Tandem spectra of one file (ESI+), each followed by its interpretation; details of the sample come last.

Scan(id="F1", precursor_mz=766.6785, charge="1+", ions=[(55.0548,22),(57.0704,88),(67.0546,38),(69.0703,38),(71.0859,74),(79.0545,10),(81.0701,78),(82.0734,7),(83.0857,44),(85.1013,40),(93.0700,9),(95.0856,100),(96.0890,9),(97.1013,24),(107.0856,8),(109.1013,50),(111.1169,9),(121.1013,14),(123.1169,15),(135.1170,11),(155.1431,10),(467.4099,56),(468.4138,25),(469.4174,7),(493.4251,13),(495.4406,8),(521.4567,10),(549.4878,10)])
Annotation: Small ions: 155.1431 C10H19O+, 135.1170 C10H15+, 123.1169 C9H15+, 121.1013 C9H13+, 111.1169 C8H15+, 109.1013 C8H13+, 107.0856 C8H11+, 97.1013 C7H13+, 95.0856 C7H11+, 93.0700 C7H9+, 85.1013 C6H13+, 83.0857 C6H11+, 81.0701 C6H9+, 79.0545 C6H7+, 71.0859 C5H11+, 69.0703 C5H9+, 67.0546 C5H7+, 57.0704 C4H9+. Observed at 7.6 min.

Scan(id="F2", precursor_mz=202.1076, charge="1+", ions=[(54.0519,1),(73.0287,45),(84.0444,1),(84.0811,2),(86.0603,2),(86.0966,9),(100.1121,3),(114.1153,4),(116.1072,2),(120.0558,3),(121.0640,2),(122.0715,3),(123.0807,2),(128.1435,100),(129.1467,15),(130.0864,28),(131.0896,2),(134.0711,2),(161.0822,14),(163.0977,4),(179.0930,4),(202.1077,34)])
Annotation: Ion formula C9H16NO4+; adduct and structure open. Observed at 7.2 min.

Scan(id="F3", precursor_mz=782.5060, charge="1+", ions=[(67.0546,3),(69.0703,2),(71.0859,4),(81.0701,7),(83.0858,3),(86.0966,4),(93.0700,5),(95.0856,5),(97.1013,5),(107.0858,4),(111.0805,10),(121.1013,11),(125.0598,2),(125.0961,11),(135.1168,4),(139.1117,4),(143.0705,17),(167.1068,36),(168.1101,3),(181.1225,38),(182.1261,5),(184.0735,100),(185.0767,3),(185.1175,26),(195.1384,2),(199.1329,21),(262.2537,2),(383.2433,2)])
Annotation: Small ions: 167.1068 C10H15O2+, 143.0705 C7H11O3+, 125.0961 C8H13O+, 121.1013 C9H13+, 111.0805 C7H11O+, 93.0700 C7H9+, 81.0701 C6H9+. Observed at 7.3 min.

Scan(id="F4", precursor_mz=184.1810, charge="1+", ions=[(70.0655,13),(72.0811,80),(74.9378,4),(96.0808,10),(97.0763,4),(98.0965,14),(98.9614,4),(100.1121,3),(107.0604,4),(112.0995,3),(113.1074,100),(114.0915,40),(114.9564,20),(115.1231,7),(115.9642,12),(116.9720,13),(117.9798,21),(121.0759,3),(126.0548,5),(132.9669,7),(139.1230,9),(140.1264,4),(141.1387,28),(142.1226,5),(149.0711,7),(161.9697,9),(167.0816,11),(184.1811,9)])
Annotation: Best ion formula, uncertain: C10H22N3+. Observed at 7.0 min.
Peaks: 70.0655 = C4H8N+ | 72.0811 = C4H10N+ | 96.0808 = C6H10N+ (loss of C4H12N2) | 98.0965 = C6H12N+ (loss of C4H10N2) | 113.1074 = C6H13N2+ (loss of C4H9N) | 115.1231 = C6H15N2+ (loss of C4H7N) | 139.1230 = C8H15N2+ (loss of C2H7N) | 141.1387 = C8H17N2+ (loss of C2H5N) | 184.1811 = C10H22N3+ (precursor)
Candidates for C10H23N3O [M+H-H2O]+, with the chance of each: N-[4-(4-aminobutylamino)butyl]acetamide, CC(=O)NCCCCNCCCCN (0.10) | something else (0.90)

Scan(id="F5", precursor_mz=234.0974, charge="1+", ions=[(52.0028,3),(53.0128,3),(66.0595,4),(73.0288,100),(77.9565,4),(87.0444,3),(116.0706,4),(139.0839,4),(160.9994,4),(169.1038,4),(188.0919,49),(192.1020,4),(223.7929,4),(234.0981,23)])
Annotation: Likely formula C9H15NO6 ([M+H]+, ion C9H16NO6+). Observed at 7.1 min.
Peaks: 73.0288 = C3H5O2+ | 188.0919 = C8H14NO4+ (loss of CH2O2) | 234.0981 = C9H16NO6+ (precursor)
Candidates for C9H15NO6 [M+H]+, with the chance of each: 2-[bis(2-formyloxyethyl)amino]ethyl formate, O=COCCN(CCOC=O)CCOC=O (0.46) | 3-[bis(2-formyloxyethyl)amino]propanoic acid, O=COCCN(CCOC=O)CCC(=O)O (0.04) | something else (0.50)

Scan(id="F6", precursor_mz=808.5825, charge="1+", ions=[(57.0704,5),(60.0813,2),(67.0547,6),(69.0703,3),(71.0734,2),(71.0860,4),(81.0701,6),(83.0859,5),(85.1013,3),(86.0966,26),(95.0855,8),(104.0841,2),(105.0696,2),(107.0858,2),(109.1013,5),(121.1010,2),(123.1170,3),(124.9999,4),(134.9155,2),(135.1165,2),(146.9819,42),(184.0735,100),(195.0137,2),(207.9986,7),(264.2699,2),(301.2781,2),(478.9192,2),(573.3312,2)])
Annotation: Best ion formula, uncertain: C44H84NNaO8P+. Observed at 7.0 min.
Peaks: 57.0704 = C4H9+ | 67.0547 = C5H7+ | 81.0701 = C6H9+ | 83.0859 = C6H11+ | 86.0966 = C5H12N+ | 95.0855 = C7H11+ | 109.1013 = C8H13+ | 146.9819 = C2H5NaO4P+ | 207.9986 = C3H8NNaO6P+

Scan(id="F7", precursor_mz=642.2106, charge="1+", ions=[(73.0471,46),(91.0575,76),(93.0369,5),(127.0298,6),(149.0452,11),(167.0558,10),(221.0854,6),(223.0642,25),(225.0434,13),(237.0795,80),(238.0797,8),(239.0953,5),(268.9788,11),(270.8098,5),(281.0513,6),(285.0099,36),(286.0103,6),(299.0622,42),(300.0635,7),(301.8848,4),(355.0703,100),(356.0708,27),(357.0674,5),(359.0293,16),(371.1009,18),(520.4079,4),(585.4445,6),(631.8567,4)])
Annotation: Reads as siloxane background ion. Observed at 7.6 min.

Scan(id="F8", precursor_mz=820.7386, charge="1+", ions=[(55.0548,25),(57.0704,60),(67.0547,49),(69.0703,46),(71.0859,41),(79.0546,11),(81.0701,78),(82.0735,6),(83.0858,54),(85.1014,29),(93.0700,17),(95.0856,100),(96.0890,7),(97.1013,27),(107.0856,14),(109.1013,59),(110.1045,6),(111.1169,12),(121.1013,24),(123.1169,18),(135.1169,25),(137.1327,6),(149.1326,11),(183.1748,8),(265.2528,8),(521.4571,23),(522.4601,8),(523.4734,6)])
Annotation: Likely formula C51H94O6 ([M+NH4]+, ion C51H98NO6+). Observed at 7.4 min.
Peaks: 55.0548 = C4H7+ | 57.0704 = C4H9+ | 67.0547 = C5H7+ | 69.0703 = C5H9+ | 71.0859 = C5H11+ | 79.0546 = C6H7+ | 81.0701 = C6H9+ | 83.0858 = C6H11+ | 85.1014 = C6H13+ | 93.0700 = C7H9+ | 95.0856 = C7H11+ | 97.1013 = C7H13+ | 107.0856 = C8H11+ | 109.1013 = C8H13+ | 111.1169 = C8H15+ | 121.1013 = C9H13+ | 123.1169 = C9H15+ | 135.1169 = C10H15+ | 137.1327 = C10H17+ | 149.1326 = C11H17+ | 183.1748 = C12H23O+ | 265.2528 = C18H33O+ | 521.4571 = C33H61O4+ | 523.4734 = C33H63O4+

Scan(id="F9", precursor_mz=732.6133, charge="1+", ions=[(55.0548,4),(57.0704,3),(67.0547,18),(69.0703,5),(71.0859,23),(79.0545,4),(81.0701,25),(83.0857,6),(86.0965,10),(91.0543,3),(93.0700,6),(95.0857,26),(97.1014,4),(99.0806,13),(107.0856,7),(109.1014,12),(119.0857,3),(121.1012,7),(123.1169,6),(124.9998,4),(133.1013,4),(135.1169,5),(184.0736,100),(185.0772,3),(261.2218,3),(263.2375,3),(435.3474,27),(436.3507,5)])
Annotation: Small ions: 123.1169 C9H15+, 121.1012 C9H13+, 109.1014 C8H13+, 107.0856 C8H11+, 99.0806 C6H11O+, 95.0857 C7H11+, 93.0700 C7H9+, 86.0965 C5H12N+, 83.0857 C6H11+, 81.0701 C6H9+, 71.0859 C5H11+, 69.0703 C5H9+, 67.0547 C5H7+. Observed at 7.4 min.

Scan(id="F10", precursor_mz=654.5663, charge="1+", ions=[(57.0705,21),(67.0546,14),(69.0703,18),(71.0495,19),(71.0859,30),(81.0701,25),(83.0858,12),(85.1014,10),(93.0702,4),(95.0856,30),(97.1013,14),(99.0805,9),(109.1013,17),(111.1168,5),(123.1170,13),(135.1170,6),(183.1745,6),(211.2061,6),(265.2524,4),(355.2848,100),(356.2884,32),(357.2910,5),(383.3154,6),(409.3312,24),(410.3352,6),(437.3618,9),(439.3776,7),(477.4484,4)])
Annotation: Best ion formula, uncertain: C39H76NO6+. Observed at 7.4 min.
Peaks: 57.0705 = C4H9+ | 67.0546 = C5H7+ | 69.0703 = C5H9+ | 71.0495 = C4H7O+ | 71.0859 = C5H11+ | 81.0701 = C6H9+ | 83.0858 = C6H11+ | 85.1014 = C6H13+ | 93.0702 = C7H9+ | 95.0856 = C7H11+ | 97.1013 = C7H13+ | 99.0805 = C6H11O+ | 109.1013 = C8H13+ | 111.1168 = C8H15+ | 123.1170 = C9H15+ | 135.1170 = C10H15+ | 183.1745 = C12H23O+ | 211.2061 = C14H27O+ | 355.2848 = C21H39O4+ | 383.3154 = C23H43O4+ | 409.3312 = C25H45O4+ | 439.3776 = C27H51O4+

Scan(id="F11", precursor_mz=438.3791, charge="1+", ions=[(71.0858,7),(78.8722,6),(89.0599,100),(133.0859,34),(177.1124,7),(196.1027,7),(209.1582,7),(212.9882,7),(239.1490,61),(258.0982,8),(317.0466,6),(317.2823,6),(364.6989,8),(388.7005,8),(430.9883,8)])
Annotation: Likely formula C23H48O6 ([M+NH4]+, ion C23H52NO6+). Observed at 7.0 min.
Peaks: 71.0858 = C5H11+ | 239.1490 = C10H23O6+
Candidates for C23H48O6 [M+NH4]+, with the chance of each: 2-[2-[2-[2-(2-tridecoxyethoxy)ethoxy]ethoxy]ethoxy]ethanol, CCCCCCCCCCCCCOCCOCCOCCOCCOCCO (0.15) | CCCCCCCCCCCC(C)OCCOCCOCCOCCOCCO (in silico) (0.05) | something else (0.80)

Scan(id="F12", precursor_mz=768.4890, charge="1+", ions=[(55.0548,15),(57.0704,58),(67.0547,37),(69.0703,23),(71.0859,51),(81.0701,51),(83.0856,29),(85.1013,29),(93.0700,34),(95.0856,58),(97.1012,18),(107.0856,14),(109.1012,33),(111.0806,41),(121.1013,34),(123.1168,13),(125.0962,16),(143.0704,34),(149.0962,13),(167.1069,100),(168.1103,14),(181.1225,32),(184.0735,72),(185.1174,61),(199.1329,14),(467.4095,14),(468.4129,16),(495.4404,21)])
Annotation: Small ions: 167.1069 C10H15O2+, 149.0962 C10H13O+, 143.0704 C7H11O3+, 125.0962 C8H13O+, 123.1168 C9H15+, 121.1013 C9H13+, 111.0806 C7H11O+, 109.1012 C8H13+, 107.0856 C8H11+, 97.1012 C7H13+, 95.0856 C7H11+, 93.0700 C7H9+, 85.1013 C6H13+, 83.0856 C6H11+, 81.0701 C6H9+, 71.0859 C5H11+, 69.0703 C5H9+, 67.0547 C5H7+, 57.0704 C4H9+, 55.0548 C4H7+. Observed at 7.1 min.

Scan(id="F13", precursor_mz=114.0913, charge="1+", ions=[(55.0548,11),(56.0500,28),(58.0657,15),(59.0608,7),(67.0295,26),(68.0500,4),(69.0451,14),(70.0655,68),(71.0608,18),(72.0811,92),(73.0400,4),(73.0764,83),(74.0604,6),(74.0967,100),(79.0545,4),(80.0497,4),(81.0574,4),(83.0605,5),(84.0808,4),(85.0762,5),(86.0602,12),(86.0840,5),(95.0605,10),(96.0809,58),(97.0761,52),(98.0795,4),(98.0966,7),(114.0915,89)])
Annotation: Likely formula C6H11NO ([M+H]+, ion C6H12NO+). Observed at 7.3 min.
Peaks: 55.0548 = C4H7+ (loss of C2H5NO) | 56.0500 = C3H6N+ (loss of C3H6O) | 58.0657 = C3H8N+ (loss of C3H4O) | 68.0500 = C4H6N+ (loss of C2H6O) | 70.0655 = C4H8N+ (loss of C2H4O) | 72.0811 = C4H10N+ (loss of C2H2O) | 74.0604 = C3H8NO+ (loss of C3H4) | 79.0545 = C6H7+ (loss of H2O + NH3) | 86.0602 = C4H8NO+ (loss of C2H4) | 96.0809 = C6H10N+ (loss of H2O) | 114.0915 = C6H12NO+ (precursor)

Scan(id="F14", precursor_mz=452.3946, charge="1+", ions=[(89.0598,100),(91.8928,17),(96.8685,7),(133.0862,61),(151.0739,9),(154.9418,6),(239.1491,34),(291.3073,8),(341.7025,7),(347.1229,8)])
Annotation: [M+NH4]+ of C24H50O6; probably CCCCCCCCCCCCCCOCCOCCOCCOCCOCCO or a near isomer. Observed at 7.0 min.
Peaks: 239.1491 = C10H23O6+
Candidates for C24H50O6 [M+NH4]+, with the chance of each: CCCCCCCCCCCCCCOCCOCCOCCOCCOCCO (0.72) | something else (0.28)

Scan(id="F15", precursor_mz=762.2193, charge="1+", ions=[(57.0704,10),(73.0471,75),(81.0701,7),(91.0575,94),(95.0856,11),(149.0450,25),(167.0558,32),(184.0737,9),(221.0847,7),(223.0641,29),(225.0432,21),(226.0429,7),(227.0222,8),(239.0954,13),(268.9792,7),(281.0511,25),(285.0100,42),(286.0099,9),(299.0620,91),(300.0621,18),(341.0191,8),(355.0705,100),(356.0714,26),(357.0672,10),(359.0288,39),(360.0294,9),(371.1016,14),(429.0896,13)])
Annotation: Small ions: 149.0450 C5H9O5+, 95.0856 C7H11+, 81.0701 C6H9+, 57.0704 C4H9+. Observed at 7.6 min.

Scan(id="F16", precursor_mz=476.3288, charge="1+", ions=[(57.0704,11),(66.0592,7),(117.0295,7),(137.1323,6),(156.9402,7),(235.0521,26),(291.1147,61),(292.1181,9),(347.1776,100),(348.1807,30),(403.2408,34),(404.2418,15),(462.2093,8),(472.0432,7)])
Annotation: Tentatively bis(2,4-ditert-butylphenyl) hydrogen phosphite, CC(C)(C)c1ccc(OP(O)Oc2ccc(C(C)(C)C)cc2C(C)(C)C)c(C(C)(C)C)c1 (C28H43O3P, [M+NH4]+). Observed at 7.4 min.
Peaks: 57.0704 = C4H9+ | 137.1323 = C10H17+ | 235.0521 = C12H12O3P+ | 291.1147 = C16H20O3P+ | 347.1776 = C20H28O3P+ | 403.2408 = C24H36O3P+ (loss of C4H11N)
Candidates for C28H43O3P [M+NH4]+, with the chance of each: bis(2,4-ditert-butylphenyl) hydrogen phosphite, CC(C)(C)c1ccc(OP(O)Oc2ccc(C(C)(C)C)cc2C(C)(C)C)c(C(C)(C)C)c1 (0.57) | something else (0.43)

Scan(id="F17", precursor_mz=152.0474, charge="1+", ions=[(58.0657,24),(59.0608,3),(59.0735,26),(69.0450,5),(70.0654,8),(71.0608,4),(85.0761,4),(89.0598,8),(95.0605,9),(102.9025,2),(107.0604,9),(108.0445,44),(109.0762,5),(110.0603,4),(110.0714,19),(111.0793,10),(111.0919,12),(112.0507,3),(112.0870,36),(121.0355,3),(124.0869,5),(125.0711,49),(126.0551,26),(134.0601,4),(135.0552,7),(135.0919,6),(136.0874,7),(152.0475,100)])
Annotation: Best ion formula, uncertain: C6H11KNO+. This ion alone may not settle the call. Some main peaks are unassigned, so the spectrum may be mixed. Observed at 7.0 min.

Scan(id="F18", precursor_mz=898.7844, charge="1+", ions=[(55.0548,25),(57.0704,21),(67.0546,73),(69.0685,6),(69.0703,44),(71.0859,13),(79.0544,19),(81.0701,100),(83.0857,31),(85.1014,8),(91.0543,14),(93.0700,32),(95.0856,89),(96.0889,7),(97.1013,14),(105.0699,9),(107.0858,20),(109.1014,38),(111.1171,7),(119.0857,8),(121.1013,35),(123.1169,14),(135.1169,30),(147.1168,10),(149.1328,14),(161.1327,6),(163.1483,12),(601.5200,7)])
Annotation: Likely formula C57H100O6 ([M+NH4]+, ion C57H104NO6+). Likely class: Glycerolipids. Observed at 7.5 min.
Peaks: 55.0548 = C4H7+ | 57.0704 = C4H9+ | 67.0546 = C5H7+ | 69.0703 = C5H9+ | 71.0859 = C5H11+ | 79.0544 = C6H7+ | 81.0701 = C6H9+ | 83.0857 = C6H11+ | 85.1014 = C6H13+ | 91.0543 = C7H7+ | 93.0700 = C7H9+ | 95.0856 = C7H11+ | 97.1013 = C7H13+ | 105.0699 = C8H9+ | 107.0858 = C8H11+ | 109.1014 = C8H13+ | 111.1171 = C8H15+ | 119.0857 = C9H11+ | 121.1013 = C9H13+ | 123.1169 = C9H15+ | 135.1169 = C10H15+ | 147.1168 = C11H15+ | 149.1328 = C11H17+ | 161.1327 = C12H17+ | 163.1483 = C12H19+ | 601.5200 = C39H69O4+

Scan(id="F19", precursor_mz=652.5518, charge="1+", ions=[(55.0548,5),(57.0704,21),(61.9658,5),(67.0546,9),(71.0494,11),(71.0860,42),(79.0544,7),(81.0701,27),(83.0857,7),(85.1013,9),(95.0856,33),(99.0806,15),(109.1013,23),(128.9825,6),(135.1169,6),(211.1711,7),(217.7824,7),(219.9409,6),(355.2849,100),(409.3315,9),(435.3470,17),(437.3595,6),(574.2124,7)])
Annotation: Likely formula C39H70O6 ([M+NH4]+, ion C39H74NO6+). Likely class: Glycerolipids. Observed at 7.4 min.
Peaks: 55.0548 = C4H7+ | 57.0704 = C4H9+ | 67.0546 = C5H7+ | 71.0494 = C4H7O+ | 71.0860 = C5H11+ | 79.0544 = C6H7+ | 81.0701 = C6H9+ | 83.0857 = C6H11+ | 85.1013 = C6H13+ | 95.0856 = C7H11+ | 99.0806 = C6H11O+ | 109.1013 = C8H13+ | 128.9825 = C4HO5+ | 135.1169 = C10H15+ | 355.2849 = C21H39O4+ | 409.3315 = C25H45O4+ | 435.3470 = C27H47O4+

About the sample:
Acquired on: Q Exactive
Sample metadata: method: solvent blank; run type: blank
Repository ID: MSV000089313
